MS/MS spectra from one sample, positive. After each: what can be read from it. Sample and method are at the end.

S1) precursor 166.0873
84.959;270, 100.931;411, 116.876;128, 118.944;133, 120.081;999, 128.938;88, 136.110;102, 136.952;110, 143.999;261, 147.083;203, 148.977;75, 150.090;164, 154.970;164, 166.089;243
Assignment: Tentative composition C9H12NO2+. This scan alone may not settle the call. Some main peaks are unassigned, so the spectrum may be mixed. Eluted at 56 s.

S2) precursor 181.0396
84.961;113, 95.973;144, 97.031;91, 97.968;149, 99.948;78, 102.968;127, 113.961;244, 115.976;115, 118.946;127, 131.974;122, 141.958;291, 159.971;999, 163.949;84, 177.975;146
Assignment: Reads as inorganic or metal-containing ion. Confidence 0.80. Eluted at 57 s.

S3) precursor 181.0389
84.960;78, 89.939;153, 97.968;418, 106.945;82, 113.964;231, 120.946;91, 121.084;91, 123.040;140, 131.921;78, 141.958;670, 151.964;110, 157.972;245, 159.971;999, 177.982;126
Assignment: Reads as inorganic or metal-containing ion. Confidence 0.80. Eluted at 59 s.

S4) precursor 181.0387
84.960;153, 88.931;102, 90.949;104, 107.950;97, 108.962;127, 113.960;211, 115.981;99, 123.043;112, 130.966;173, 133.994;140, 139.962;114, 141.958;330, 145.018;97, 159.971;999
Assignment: Reads as inorganic or metal-containing ion. Confidence 0.80. Eluted at 60 s.

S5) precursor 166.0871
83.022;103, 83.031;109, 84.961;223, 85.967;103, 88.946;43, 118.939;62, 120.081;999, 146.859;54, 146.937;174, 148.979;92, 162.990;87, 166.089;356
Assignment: Likely Phenylalanine, NC(Cc1ccccc1)C(=O)O (C9H11NO2, [M+H]+). This scan alone may not settle the call. Confidence 0.75. Eluted at 60 s.
Peak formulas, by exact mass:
- 120.081 C8H10N+ phenylalanine immonium
Chance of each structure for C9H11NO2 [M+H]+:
- 75% Phenylalanine, NC(Cc1ccccc1)C(=O)O
- 25% not listed

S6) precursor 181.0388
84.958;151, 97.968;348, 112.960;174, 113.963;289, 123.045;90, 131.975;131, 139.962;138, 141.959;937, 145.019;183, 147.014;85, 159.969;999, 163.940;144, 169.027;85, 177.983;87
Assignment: Reads as inorganic or metal-containing ion. Confidence 0.80. Eluted at 61 s.

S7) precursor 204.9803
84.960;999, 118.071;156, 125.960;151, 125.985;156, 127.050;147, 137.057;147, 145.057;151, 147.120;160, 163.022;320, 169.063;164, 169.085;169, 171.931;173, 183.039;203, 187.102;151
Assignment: Unassigned. Eluted at 69 s.

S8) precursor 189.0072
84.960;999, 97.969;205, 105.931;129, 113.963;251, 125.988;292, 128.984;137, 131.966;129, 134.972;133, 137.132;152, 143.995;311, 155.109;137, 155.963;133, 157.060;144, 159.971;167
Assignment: No confident match or formula. Eluted at 69 s.

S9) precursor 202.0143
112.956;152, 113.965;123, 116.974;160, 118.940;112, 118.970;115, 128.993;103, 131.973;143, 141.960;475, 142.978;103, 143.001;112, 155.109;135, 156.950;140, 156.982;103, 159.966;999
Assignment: Reads as inorganic or metal-containing ion. Confidence 0.65. Eluted at 69 s.

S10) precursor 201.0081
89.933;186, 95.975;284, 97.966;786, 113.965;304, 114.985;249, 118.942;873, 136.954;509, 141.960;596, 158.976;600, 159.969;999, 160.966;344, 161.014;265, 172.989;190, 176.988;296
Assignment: Reads as inorganic or metal-containing ion. Confidence 0.65. Eluted at 72 s.

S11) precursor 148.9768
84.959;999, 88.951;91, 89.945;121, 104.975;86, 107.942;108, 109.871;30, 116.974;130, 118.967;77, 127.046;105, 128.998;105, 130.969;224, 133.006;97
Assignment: Reads as inorganic or metal-containing ion. Confidence 0.80. Eluted at 72 s.

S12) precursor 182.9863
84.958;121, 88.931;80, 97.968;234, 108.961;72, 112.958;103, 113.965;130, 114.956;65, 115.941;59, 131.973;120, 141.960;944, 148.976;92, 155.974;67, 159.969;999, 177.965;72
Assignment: Reads as inorganic or metal-containing ion. Confidence 0.80. Eluted at 72 s.

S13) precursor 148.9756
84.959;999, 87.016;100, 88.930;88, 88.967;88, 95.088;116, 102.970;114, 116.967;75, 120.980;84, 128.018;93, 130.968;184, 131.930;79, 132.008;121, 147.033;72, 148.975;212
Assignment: Probably not a sample metabolite as such: iron adduct ion, FeC2H7NO3+. Confidence 0.96. Eluted at 73 s.

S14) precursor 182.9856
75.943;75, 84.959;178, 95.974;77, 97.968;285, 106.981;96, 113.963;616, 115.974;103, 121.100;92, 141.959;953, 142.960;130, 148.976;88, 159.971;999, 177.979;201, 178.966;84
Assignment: Reads as inorganic or metal-containing ion. Confidence 0.80. Eluted at 73 s.

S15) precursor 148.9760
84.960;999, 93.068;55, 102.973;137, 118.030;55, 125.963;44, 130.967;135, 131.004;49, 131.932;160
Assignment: Probably not a sample metabolite as such: iron adduct ion, FeC2H7NO3+. Confidence 0.96. Eluted at 74 s.

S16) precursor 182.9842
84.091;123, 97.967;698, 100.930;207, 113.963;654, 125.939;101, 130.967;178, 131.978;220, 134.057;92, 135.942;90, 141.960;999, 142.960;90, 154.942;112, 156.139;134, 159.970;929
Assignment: Reads as inorganic or metal-containing ion. Confidence 0.80. Eluted at 75 s.

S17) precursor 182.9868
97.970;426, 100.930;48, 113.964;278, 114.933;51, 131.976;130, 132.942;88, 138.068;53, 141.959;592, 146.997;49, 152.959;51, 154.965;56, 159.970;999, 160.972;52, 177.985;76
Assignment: Reads as inorganic or metal-containing ion. Confidence 0.80. Eluted at 79 s.

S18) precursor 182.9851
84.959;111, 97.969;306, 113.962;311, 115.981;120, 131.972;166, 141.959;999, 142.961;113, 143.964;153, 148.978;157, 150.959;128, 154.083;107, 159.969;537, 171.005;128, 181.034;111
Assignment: Reads as inorganic or metal-containing ion. Confidence 0.80. Eluted at 82 s.

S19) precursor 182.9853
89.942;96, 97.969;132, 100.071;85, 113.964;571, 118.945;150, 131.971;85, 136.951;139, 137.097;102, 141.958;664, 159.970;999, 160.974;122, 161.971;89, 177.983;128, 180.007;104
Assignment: Reads as inorganic or metal-containing ion. Confidence 0.80. Eluted at 83 s.

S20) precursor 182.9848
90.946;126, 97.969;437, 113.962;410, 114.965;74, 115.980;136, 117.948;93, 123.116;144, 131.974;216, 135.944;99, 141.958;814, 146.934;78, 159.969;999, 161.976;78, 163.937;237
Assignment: Reads as inorganic or metal-containing ion. Confidence 0.80. Eluted at 85 s.

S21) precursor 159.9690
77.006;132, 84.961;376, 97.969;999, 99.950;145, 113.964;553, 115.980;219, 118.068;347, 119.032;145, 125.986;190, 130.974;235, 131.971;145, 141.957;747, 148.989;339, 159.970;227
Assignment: Reads as inorganic or metal-containing ion. Confidence 0.65. Eluted at 85 s.

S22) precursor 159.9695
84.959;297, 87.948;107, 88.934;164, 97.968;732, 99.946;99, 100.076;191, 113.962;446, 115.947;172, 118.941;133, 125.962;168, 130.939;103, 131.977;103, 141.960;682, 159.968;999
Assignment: Reads as inorganic or metal-containing ion. Confidence 0.80. Eluted at 87 s.

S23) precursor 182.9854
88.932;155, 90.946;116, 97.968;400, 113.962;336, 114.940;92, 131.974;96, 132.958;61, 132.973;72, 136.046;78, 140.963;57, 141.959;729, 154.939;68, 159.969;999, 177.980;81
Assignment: Reads as inorganic or metal-containing ion. Confidence 0.80. Eluted at 91 s.

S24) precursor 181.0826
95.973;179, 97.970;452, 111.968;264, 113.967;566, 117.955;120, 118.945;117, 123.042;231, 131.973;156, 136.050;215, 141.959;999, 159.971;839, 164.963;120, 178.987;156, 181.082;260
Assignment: Reads as inorganic or metal-containing ion. This scan alone may not settle the call. Confidence 0.77. Eluted at 92 s.

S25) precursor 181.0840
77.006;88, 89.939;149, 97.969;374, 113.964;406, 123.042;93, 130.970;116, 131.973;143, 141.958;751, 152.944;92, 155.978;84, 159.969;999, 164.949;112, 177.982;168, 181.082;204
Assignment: Reads as inorganic or metal-containing ion. Confidence 0.80. Eluted at 93 s.

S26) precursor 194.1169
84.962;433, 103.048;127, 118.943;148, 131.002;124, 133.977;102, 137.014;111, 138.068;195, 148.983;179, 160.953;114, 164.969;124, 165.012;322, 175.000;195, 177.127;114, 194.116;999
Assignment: Tentative composition C11H16NO2+. This scan alone may not settle the call. Some main peaks are unassigned, so the spectrum may be mixed. Eluted at 94 s.

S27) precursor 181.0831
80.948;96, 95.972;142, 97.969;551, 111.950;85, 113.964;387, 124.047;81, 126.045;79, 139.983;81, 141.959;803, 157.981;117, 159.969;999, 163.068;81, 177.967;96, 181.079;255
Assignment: Reads as inorganic or metal-containing ion. Confidence 0.80. Eluted at 95 s.

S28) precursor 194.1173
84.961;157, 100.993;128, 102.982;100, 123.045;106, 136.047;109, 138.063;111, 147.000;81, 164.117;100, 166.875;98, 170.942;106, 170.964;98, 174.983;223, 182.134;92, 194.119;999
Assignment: The ion is C11H16NO2+. This scan alone may not settle the call. Eluted at 95 s.

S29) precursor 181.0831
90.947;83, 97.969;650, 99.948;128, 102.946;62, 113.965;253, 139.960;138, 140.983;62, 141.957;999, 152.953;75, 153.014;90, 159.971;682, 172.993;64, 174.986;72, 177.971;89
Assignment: Reads as inorganic or metal-containing ion. Confidence 0.80. Eluted at 95 s.

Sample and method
Instrument: maXis 4G
This injection: run type: blank
Study: Nobel twin study blood plasma
Keywords: blood, serum, twins, NAFLD, Cirrhosis
Accession: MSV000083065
